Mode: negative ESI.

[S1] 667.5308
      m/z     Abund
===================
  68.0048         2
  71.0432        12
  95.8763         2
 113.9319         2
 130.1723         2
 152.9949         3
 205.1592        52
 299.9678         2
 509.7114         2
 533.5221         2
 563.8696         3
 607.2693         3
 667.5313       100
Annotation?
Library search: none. Candidate ion formulas, none certain: C43H71O5- 0.31. Elutes at 11.0 min. Collision energy 21.5.

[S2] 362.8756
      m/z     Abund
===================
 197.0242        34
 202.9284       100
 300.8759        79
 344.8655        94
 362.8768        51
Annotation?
Likely inorganic or metal-containing ion. (p = 0.65). Elutes at 4.1 min. Collision energy 21.5.

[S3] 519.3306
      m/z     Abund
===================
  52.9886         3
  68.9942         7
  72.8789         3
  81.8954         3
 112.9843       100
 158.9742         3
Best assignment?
Composition C28H46F3O5-; not identified further. Another ion of the same compound would help confirm this. Elutes at 13.3 min. Collision energy 21.5.

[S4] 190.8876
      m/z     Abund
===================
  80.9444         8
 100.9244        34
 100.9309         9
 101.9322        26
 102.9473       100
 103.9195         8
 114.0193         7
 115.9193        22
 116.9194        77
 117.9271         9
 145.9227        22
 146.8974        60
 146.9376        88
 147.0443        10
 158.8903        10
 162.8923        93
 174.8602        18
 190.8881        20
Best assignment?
Likely inorganic or metal-containing ion. (p = 0.80) The spectrum may be mixed. Elutes at 4.9 min. Collision energy 21.5.

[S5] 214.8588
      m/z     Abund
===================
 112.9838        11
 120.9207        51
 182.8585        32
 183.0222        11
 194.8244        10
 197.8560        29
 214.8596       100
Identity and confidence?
Likely inorganic or metal-containing ion. (p = 0.80) The spectrum may be mixed. Elutes at 10.9 min. Collision energy 21.5.

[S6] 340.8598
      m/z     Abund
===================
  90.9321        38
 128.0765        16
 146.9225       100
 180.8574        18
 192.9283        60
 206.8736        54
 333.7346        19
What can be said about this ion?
Likely inorganic or metal-containing ion. (p = 0.80). Elutes at 11.0 min. Collision energy 21.5.

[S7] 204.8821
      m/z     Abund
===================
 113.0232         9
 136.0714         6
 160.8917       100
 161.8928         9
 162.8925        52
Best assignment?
Likely inorganic or metal-containing ion. (p = 0.80). Elutes at 17.7 min. Collision energy 21.5.

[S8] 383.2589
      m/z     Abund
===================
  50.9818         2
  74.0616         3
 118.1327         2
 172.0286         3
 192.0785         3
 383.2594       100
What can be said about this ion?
Tentative composition C25H35O3-. This scan alone may not settle the call. Elutes at 6.8 min. Collision energy 21.5.

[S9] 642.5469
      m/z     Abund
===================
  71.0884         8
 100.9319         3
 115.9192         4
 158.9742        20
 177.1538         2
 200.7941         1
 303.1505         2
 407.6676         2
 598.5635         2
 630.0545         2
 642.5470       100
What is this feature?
Likely inorganic or metal-containing ion. (p = 0.65). Elutes at 16.7 min. Collision energy 21.5.

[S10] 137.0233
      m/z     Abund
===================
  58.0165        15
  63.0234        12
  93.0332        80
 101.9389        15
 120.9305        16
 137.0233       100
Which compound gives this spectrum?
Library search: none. No formula scored well. Mass differences fit CO2 to 93.0332, C2H2O3 to 63.0234. Elutes at 14.5 min. Collision energy 21.5.

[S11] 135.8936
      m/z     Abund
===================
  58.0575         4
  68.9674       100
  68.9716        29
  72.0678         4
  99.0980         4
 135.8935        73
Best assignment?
Likely inorganic or metal-containing ion. (p = 0.65). Elutes at 10.5 min. Collision energy 21.5.

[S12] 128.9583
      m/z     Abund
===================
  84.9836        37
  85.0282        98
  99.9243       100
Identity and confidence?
Likely inorganic or metal-containing ion. (p = 0.80) The spectrum may be mixed. Elutes at 4.5 min. Collision energy 21.5.

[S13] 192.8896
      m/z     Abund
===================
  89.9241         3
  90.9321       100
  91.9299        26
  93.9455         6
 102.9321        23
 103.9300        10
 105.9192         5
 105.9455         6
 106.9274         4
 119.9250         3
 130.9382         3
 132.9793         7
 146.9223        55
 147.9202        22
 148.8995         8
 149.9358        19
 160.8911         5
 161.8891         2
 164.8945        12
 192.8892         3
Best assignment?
Likely inorganic or metal-containing ion. (p = 0.80) The spectrum may be mixed. Elutes at 19.1 min. Collision energy 21.5.

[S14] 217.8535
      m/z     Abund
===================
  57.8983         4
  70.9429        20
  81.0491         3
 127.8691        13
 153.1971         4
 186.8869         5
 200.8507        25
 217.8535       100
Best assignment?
Likely inorganic or metal-containing ion. (p = 0.65). Elutes at 2.5 min. Collision energy 21.5.

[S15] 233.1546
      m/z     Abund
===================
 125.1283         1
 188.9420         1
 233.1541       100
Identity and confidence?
Tentative composition C15H21O2-. Another ion of the same compound would help confirm this. Elutes at 15.3 min. Collision energy 21.5.

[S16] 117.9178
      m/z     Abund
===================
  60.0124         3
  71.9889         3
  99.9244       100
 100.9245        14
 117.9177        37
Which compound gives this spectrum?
Likely inorganic or metal-containing ion. (p = 0.65) The spectrum may be mixed. Elutes at 12.6 min. Collision energy 21.5.

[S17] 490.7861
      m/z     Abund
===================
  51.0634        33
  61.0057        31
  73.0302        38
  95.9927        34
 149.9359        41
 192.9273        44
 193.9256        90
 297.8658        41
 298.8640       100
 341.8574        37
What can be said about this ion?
Likely inorganic or metal-containing ion. (p = 0.65). Elutes at 6.1 min. Collision energy 21.5.

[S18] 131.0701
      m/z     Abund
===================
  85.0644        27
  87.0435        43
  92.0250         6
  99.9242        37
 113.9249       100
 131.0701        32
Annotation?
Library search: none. No formula scored well. The spectrum may be mixed. Elutes at 11.8 min. Collision energy 21.5.

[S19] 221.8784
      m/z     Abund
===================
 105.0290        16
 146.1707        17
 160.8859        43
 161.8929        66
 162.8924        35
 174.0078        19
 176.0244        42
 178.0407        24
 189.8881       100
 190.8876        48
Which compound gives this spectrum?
Likely inorganic or metal-containing ion. (p = 0.80). Elutes at 6.5 min. Collision energy 21.5.

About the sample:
Sample origin: Solanum lycopersicum
Acquired on: Thermo Q Exactive Plus Orbitrap
Treatment: hypoxia (48 h waterlogging)
Material: roots
Method: C30 reversed phase, negative mode
Strain: Moneymaker
Extract: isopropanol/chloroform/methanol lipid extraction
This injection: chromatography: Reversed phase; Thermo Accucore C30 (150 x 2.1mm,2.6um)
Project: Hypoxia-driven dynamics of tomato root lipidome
